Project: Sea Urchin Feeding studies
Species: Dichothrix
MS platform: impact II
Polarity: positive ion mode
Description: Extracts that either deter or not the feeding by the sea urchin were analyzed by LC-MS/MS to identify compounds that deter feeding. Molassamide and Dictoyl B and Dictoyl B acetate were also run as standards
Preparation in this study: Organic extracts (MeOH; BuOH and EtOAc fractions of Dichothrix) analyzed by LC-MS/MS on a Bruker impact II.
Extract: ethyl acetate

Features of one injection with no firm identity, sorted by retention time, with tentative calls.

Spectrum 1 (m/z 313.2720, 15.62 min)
71.085  4 (C5H11+) / 81.069  10 (C6H9+) / 95.085  17 (C7H11+) / 105.069  5 (C8H9+) / 109.100  10 (C8H13+) / 161.096  10 / 313.273  100 (C19H37O3+ (precursor))
Likely formula C19H36O3 ([M+H]+, ion C19H37O3+).

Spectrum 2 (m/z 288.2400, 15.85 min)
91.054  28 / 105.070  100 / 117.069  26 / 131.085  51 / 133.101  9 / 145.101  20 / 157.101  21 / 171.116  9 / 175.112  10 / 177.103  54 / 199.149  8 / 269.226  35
A weak lead: FA 20:4, C20H32O2, [M+H-H2O]+. The selected precursor is its M+1 isotope peak.

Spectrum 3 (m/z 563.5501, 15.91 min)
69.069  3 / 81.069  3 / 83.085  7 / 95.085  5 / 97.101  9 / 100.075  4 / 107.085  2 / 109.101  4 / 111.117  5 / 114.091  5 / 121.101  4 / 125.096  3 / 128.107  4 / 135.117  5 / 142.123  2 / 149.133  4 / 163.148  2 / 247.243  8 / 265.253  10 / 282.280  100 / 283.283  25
The ion is C36H71N2O2+.

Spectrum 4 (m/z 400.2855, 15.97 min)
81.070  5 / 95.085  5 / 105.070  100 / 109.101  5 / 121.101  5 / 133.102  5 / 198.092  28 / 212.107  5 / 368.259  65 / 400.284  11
Losses from the precursor: CH4O to 368.259. Low-mass fragments fit 105.070 C8H9+, 95.085 C7H11+, 81.070 C6H9+.

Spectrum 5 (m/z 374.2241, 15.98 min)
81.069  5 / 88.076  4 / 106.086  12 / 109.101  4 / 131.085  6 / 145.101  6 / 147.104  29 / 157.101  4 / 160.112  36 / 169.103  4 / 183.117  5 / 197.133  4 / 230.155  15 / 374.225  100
Low-mass fragments fit 160.112 C11H14N+, 157.101 C12H13+, 145.101 C11H13+, 131.085 C10H11+, 109.101 C8H13+, 106.086 C4H12NO2+, 81.069 C6H9+.

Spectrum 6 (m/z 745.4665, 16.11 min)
75.044  6 (C3H7O2+) / 81.070  5 (C6H9+) / 93.069  5 (C7H9+) / 95.085  5 (C7H11+) / 107.086  9 (C8H11+) / 109.101  100 (C8H13+) / 119.086  13 (C9H11+) / 127.112  8 (C8H15O+) / 135.080  11 (C9H11O+) / 137.097  8 (C9H13O+) / 145.101  10 (C11H13+) / 149.096  36 (C10H13O+) / 157.101  7 (C12H13+) / 161.096  8 (C11H13O+) / 171.117  9 (C13H15+) / 179.108  5 / 184.074  8 / 185.133  5 (C14H17+) / 197.132  8 (C15H17+) / 201.129  5 / 209.132  7 (C16H17+) / 221.154  7 (C14H21O2+) / 225.129  7 / 267.176  5 / 301.182  6 / 579.385  8 (C33H55O8+) / 653.405  8 (C39H57O8+ (C7H8 lost)) / 745.468  62 (C46H65O8+ (precursor))
Tentatively CCCC(=O)OCC(=CC=CC(C)=CC=CC=C(C)C=CC=C(C)C=C=C1C(C)(C)CC(OC(C)=O)CC1(C)O)C(=O)CC12OC1(C)CC(O)CC2(C)C or a related isomer (C46H64O8, [M+H]+).
Ranked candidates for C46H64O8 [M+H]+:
  0.20 CCCC(=O)OCC(C=C=C1C(C)(C)CC(OC(C)=O)CC1(C)O)=CC=CC(C)=CC=CC=C(C)C=CC=C(C)C(=O)CC12OC1(C)CC(O)CC2(C)C
  0.06 CCCC(=O)OCC(=CC=CC(C)=CC=CC=C(C)C=CC=C(C)C=C=C1C(C)(C)CC(OC(C)=O)CC1(C)O)C(=O)CC12OC1(C)CC(O)CC2(C)C
  0.74 not listed

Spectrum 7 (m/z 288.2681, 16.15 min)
67.054  5 (C5H7+) / 81.069  10 (C6H9+) / 91.054  9 (C7H7+) / 105.070  13 (C8H9+) / 109.101  83 (C8H13+) / 119.085  17 (C9H11+) / 127.111  7 / 129.069  5 (C10H9+) / 131.086  7 (C10H11+) / 142.077  8 / 145.101  15 (C11H13+) / 157.101  11 (C12H13+) / 171.117  6 / 177.102  20 / 199.148  8 / 218.191  96 / 288.268  100 (C20H34N+ (precursor))
Ion formula probably C20H34N+.

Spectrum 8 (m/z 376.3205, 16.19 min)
93.070  5 (C7H9+) / 109.101  4 (C8H13+) / 121.065  100 (C8H9O+) / 138.091  17 (C8H12NO+) / 376.321  58 (C24H42NO2+ (precursor))
Likely N-[2-(4-hydroxyphenyl)ethyl]hexadecanamide, CCCCCCCCCCCCCCCC(=O)NCCc1ccc(O)cc1 or a close isomer (C24H41NO2, [M+H]+). Class: Phenols.
Ranked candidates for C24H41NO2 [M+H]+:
  0.49 N-[2-(4-hydroxyphenyl)ethyl]hexadecanamide, CCCCCCCCCCCCCCCC(=O)NCCc1ccc(O)cc1
  0.51 not listed

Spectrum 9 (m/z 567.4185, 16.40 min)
81.070  18 (C6H9+) / 93.070  48 (C7H9+) / 105.070  52 (C8H9+) / 107.086  55 (C8H11+) / 109.101  40 (C8H13+) / 119.086  100 (C9H11+) / 121.101  51 (C9H13+) / 131.086  28 (C10H11+) / 133.101  63 (C10H13+) / 135.117  50 (C10H15+) / 143.086  27 (C11H11+) / 145.102  84 (C11H13+) / 147.117  27 (C11H15+) / 157.102  48 (C12H13+) / 159.117  49 (C12H15+) / 169.101  26 (C13H13+) / 171.117  38 (C13H15+) / 173.133  34 (C13H17+) / 175.149  48 / 183.117  30 (C14H15+) / 185.133  22 / 187.148  26 (C14H19+) / 195.117  24 (C15H15+) / 197.133  32 / 201.165  23 / 209.133  30 (C16H17+) / 211.149  18 / 567.421  44 (C40H55O2+ (precursor))
Likely formula C40H54O2 ([M+H]+, ion C40H55O2+). Class: Prenol lipids.

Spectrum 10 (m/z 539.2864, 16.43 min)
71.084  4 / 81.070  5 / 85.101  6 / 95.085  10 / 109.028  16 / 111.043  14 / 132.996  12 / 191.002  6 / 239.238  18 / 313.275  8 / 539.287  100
Low-mass fragments fit 109.028 C6H5O2+, 95.085 C7H11+, 85.101 C6H13+, 81.070 C6H9+.

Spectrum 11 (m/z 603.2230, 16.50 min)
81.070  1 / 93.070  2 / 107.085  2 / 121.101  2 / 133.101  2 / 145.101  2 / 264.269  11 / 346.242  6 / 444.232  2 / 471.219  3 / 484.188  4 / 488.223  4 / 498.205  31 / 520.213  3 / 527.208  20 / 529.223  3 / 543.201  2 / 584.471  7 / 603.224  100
Losses from the precursor: C2H2O3 to 529.223. Low-mass fragments fit 145.101 C11H13+, 133.101 C10H13+, 121.101 C9H13+, 107.085 C8H11+, 93.070 C7H9+.

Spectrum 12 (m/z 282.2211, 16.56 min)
106.064  2 / 134.096  79 (C9H12N+) / 135.099  8 / 211.135  9 (C15H17N+•) / 282.221  100 (C20H28N+ (precursor))
Tentatively N-phenyl-4-(2,4,4-trimethylpentan-2-yl)aniline, CC(C)(C)CC(C)(C)c1ccc(Nc2ccccc2)cc1 (C20H27N, [M+H]+).
Ranked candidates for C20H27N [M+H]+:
  0.58 N-phenyl-4-(2,4,4-trimethylpentan-2-yl)aniline, CC(C)(C)CC(C)(C)c1ccc(Nc2ccccc2)cc1
  0.10 DBDPA, CC(C)(C)c1ccc(Nc2ccc(C(C)(C)C)cc2)cc1
  0.06 4-(2-methylheptan-2-yl)-N-phenylaniline, CCCCCC(C)(C)c1ccc(Nc2ccccc2)cc1
  0.26 not listed

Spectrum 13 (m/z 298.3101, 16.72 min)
74.059  3 / 81.069  3 (C6H9+) / 88.075  11 (C4H10NO+) / 102.091  8 (C5H12NO+) / 109.100  3 (C8H13+) / 121.101  4 (C9H13+) / 145.101  3 / 157.100  3 / 161.095  2 / 228.232  43 (C14H30NO+ (C5H10 lost)) / 242.246  5 (C15H32NO+ (C4H8 lost)) / 298.310  100 (C19H40NO+ (precursor))
Likely formula C19H39NO ([M+H]+, ion C19H40NO+). Class: Fatty Acyls.
Ranked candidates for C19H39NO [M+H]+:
  0.18 amylamine-C14:0, CCCCCCCCCCCCCC(=O)NCCCCC
  0.10 CCCCCCCCCCCCCC(=O)NCC(C)CC (in silico)
  0.04 3-methylbutan-1-amine tetradecanoyl chloride, CCCCCCCCCCCCCC(=O)NCCC(C)C
  0.68 not listed

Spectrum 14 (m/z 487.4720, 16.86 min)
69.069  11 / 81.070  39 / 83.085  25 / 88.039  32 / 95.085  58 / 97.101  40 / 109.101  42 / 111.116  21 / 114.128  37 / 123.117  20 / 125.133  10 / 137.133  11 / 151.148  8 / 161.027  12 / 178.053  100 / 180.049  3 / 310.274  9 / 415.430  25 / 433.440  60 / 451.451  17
Losses from the precursor: 2 H2O to 451.451, 3 H2O to 433.440. Low-mass fragments fit 151.148 C11H19+, 137.133 C10H17+, 125.133 C9H17+, 123.117 C9H15+, 114.128 C7H16N+, 111.116 C8H15+, 109.101 C8H13+, 97.101 C7H13+, 95.085 C7H11+, 88.039 C3H6NO2+, 83.085 C6H11+, 81.070 C6H9+, 69.069 C5H9+.

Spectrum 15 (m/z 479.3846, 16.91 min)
70.065  14 (C4H8N+) / 74.023  4 (C2H4NO2+) / 81.070  3 (C6H9+) / 95.086  5 (C7H11+) / 107.085  4 (C8H11+) / 112.076  7 (C6H10NO+) / 116.070  35 (C5H10NO2+) / 121.101  4 (C9H13+) / 158.081  12 (C7H12NO3+) / 479.384  100 (C28H51N2O4+ (precursor))
Ion formula probably C28H51N2O4+. Class: Carboxylic acids and derivatives.

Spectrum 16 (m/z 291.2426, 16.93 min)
112.076  2 / 138.079  3 / 149.107  6 (C9H13N2+) / 177.102  98 (C10H13N2O+) / 178.107  15 / 276.220  23 / 291.243  100 (C18H31N2O+ (precursor))
Ion formula probably C18H31N2O+.

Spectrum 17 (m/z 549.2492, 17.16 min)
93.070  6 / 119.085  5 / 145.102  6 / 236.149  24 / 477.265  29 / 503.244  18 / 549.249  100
Candidate ion formulas, none certain: C20H41N2O15+, score 0.67. Top candidate: [M+H]+ of C20H40N2O15. Assuming C20H41N2O15+: fragment formulas: 503.244 C19H39N2O13+, 477.265 C18H41N2O12+, 236.149 C10H22NO5+, 119.085 C9H11+, 93.070 C7H9+. Losses from the precursor: CH2O2 to 503.244.

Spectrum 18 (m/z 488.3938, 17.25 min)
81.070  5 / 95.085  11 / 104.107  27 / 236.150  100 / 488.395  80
Ion formula probably C27H54NO6+.

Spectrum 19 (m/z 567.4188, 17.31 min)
81.069  20 (C6H9+) / 93.070  35 (C7H9+) / 105.070  40 (C8H9+) / 107.085  47 (C8H11+) / 109.101  38 (C8H13+) / 119.085  100 (C9H11+) / 121.101  50 (C9H13+) / 131.085  29 (C10H11+) / 133.101  64 (C10H13+) / 135.117  50 (C10H15+) / 143.085  25 (C11H11+) / 145.101  78 (C11H13+) / 147.117  32 (C11H15+) / 157.101  41 (C12H13+) / 159.117  45 (C12H15+) / 169.101  19 (C13H13+) / 171.117  26 (C13H15+) / 173.133  34 / 175.148  52 (C13H19+) / 183.117  22 (C14H15+) / 185.133  23 (C14H17+) / 187.149  23 / 197.132  26 (C15H17+) / 201.164  26 (C15H21+) / 209.132  26 (C16H17+) / 219.174  19 (C15H23O+) / 565.244  80 / 567.420  59 (C40H55O2+ (precursor))
Likely formula C40H54O2 ([M+H]+, ion C40H55O2+). Class: Prenol lipids.
